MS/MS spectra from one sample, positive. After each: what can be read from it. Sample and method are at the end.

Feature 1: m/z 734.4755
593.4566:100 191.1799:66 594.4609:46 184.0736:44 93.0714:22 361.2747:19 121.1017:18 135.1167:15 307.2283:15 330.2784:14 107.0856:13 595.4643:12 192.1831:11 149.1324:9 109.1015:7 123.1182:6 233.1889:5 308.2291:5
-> Composition C41H69NO8P+; not identified further. Likely class: Glycerophospholipids. Retention 595 s.
Fragment ions: 107.0856 C8H11+; 109.1015 C8H13+; 121.1017 C9H13+; 135.1167 C10H15+; 149.1324 C11H17+; 184.0736 C5H15NO4P+; 191.1799 C14H23+; 307.2283 C19H31O3+; 330.2784 C22H36NO+; 361.2747 C23H37O3+

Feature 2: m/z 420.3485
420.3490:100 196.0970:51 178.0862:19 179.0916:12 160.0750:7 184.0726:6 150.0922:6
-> Ranked ion formulas (unconfirmed): C26H46NO3+ (score 0.62, explains 62%). If right, neutral C26H45NO3, [M+H]+. Assuming C26H46NO3+: fragment formulas: 196.0970 C10H14NO3+, 178.0862 C10H12NO2+, 150.0922 C9H12NO+. Retention 602 s.

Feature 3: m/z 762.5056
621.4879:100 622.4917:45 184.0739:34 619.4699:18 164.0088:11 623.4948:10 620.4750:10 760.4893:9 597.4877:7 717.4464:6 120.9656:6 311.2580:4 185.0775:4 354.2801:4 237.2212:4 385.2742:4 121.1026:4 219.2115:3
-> Composition C43H73NO8P+; not identified further. Retention 608 s.

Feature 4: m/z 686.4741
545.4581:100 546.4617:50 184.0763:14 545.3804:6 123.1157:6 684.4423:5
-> Best ion formula, uncertain: C37H69NO8P+. Likely class: Glycerophospholipids. Retention 615 s.
Fragment ions: 184.0763 C12H10NO+; 545.4581 C35H61O4+

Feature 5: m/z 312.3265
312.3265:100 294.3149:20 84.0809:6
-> C20H42NO+; most likely C20H41NO as [M+H]+. No structure assigned. Retention 626 s.
Fragment ions: 84.0809 C5H10N+; 294.3149 C20H40N+ loss of H2O; 312.3265 C20H42NO+ (precursor)

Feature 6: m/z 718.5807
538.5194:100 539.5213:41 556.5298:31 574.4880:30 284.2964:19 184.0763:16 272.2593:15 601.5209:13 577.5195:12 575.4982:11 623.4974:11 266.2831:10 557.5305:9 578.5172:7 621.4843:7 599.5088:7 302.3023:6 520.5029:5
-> Tentatively the lipid HexCer 34:0;O3 (C40H79NO9, [M+H]+). Retention 631 s.
Fragment ions: 184.0763 C12H10NO+; 272.2593 C16H34NO2+; 284.2964 C18H38NO+; 538.5194 C34H68NO3+; 556.5298 C34H70NO4+; 577.5195 C37H69O4+; 601.5209 C39H69O4+

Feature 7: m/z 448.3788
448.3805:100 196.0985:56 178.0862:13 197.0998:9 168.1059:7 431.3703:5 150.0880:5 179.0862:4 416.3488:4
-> Best ion formula, uncertain: C28H50NO3+. This ion alone may not settle the call. Retention 634 s.

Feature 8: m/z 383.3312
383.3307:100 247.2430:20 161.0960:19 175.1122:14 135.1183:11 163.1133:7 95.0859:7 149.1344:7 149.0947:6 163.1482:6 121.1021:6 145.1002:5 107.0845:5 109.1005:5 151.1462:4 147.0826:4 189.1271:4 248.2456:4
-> Fragments with one fitting formula: 163.1482 C12H19+, 121.1021 C9H13+, 95.0859 C7H11+. Retention 636 s.

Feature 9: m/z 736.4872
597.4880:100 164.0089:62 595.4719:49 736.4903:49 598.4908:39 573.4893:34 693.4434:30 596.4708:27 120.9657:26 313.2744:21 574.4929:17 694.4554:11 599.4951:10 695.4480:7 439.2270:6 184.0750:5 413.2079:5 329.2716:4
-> Best ion formula, uncertain: C39H72NNaO8P+. This ion alone may not settle the call. Retention 642 s.
Fragment ions: 164.0089 C2H8NNaO4P+; 313.2744 C19H37O3+; 439.2270 C23H36O6P+; 694.4554 C37H68NaO8P+•; 736.4903 C39H72NNaO8P+ (precursor)

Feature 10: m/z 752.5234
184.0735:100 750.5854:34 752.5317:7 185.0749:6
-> C42H75NO8P+; most likely C42H74NO8P as [M+H]+. No structure assigned. Retention 665 s.
Fragment ions: 184.0735 C5H15NO4P+; 752.5317 C42H75NO8P+ (precursor)

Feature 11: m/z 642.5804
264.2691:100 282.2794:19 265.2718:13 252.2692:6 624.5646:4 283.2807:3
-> Ranked ion formulas (unconfirmed): C42H76NO3+ (score 0.20, explains 44%). Retention 704 s.

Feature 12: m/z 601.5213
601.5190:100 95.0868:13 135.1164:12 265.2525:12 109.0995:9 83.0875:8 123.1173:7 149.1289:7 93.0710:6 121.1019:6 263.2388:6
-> Composition C39H69O4+; not identified further. Retention 722 s.
Fragment ions: 93.0710 C7H9+; 121.1019 C9H13+; 123.1173 C9H15+; 135.1164 C10H15+; 263.2388 C18H31O+; 265.2525 C18H33O+; 601.5190 C39H69O4+ (precursor)

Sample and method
Source given for the study: food metagenome
Mass spectrometer: maXis
Study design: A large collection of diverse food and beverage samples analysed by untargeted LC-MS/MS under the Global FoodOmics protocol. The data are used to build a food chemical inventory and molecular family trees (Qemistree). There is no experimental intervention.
Material: egg yolk, raw
Method: dilution 5x
Dataset: GFOP - subsets - Qemistree
Tags: food, global foodomics
MassIVE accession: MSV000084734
